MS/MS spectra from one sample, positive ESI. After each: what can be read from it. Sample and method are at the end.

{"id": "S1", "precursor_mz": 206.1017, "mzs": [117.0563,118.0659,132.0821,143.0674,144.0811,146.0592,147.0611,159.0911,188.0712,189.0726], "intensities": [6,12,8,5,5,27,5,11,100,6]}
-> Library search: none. No confident formula. Low-mass fragments fit 144.0811 C10H10N+, 118.0659 C8H8N+. Retention 54 s.

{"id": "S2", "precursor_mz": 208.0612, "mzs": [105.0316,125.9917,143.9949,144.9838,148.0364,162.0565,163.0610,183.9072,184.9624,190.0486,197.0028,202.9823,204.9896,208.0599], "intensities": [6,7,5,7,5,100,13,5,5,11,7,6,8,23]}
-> The ion is C10H10NO4+. This scan alone may not settle the call. Retention 90 s.

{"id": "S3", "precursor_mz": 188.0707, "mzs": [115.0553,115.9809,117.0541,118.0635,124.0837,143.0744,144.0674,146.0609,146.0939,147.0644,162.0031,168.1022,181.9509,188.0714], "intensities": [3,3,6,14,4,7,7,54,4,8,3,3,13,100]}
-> The ion is C11H10NO2+. Retention 54 s.

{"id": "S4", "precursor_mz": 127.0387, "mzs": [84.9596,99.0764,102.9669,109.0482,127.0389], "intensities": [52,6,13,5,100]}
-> Tentative composition C6H7O3+. Retention 41 s.

{"id": "S5", "precursor_mz": 280.1010, "mzs": [84.0445,104.0534,130.0472,133.0326,150.0552,152.0584,168.0658,193.9384,218.1192,227.8676,248.1508,262.0672,264.0727,272.1223], "intensities": [24,29,15,15,100,24,21,8,8,9,9,13,9,9], "annotation": ["C4H6NO+","C4H10NS+","","C5H9O2S+","C8H8NO2+","","C8H10NO3+","","C13H16NO2+ (CH2OS lost)","","","","",""]}
-> Tentative composition C14H18NO3S+. (p = 0.53). Retention 36 s.

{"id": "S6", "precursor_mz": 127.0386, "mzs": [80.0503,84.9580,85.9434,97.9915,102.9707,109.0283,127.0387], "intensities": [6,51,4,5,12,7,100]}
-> Reads as inorganic or metal-containing ion. (p = 0.80). Retention 36 s.

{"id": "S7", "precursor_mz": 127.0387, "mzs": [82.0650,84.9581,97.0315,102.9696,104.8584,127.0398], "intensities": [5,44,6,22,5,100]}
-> Tentative composition C6H7O3+. This scan alone may not settle the call. Retention 35 s.

{"id": "S8", "precursor_mz": 298.0964, "mzs": [93.0675,136.0287,136.0607,139.0374,150.1350,152.0481,201.0043,219.9444,219.9811,230.0512,235.9555,251.9398,255.0394,281.0139], "intensities": [5,10,100,7,8,8,6,10,9,7,8,6,7,6], "annotation": ["","","C5H6N5+","","","C3H10N3O2S+","","","","C10H8N5S+ (CH8O3 lost)","","","",""]}
-> Tentatively 5'-methylthioadenosine, CSCC1OC(n2cnc3c(N)ncnc32)C(O)C1O (C11H15N5O3S, [M+H]+). This scan alone may not settle the call. (p = 0.61). Retention 66 s.
Structure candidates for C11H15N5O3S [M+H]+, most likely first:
0.61 5'-methylthioadenosine, CSCC1OC(n2cnc3c(N)ncnc32)C(O)C1O
0.04 CSC1C(O)C(CO)OC1n1cnc2c(N)ncnc21
0.04 CC1(n2cnc3c(N)ncnc32)OC(CO)C(O)C1S
0.31 not listed

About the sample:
Organism or sample type: Homo sapiens
Mass spectrometer: impact
Study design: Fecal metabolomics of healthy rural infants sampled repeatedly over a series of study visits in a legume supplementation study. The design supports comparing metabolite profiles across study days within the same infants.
Clinical group: healthy
Material: feces
Time: day 0
Method: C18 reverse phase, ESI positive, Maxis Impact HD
Extract: ethanol-water (9:1)
Title: Malawi Legume Study
Keywords: Stool, metabolomics
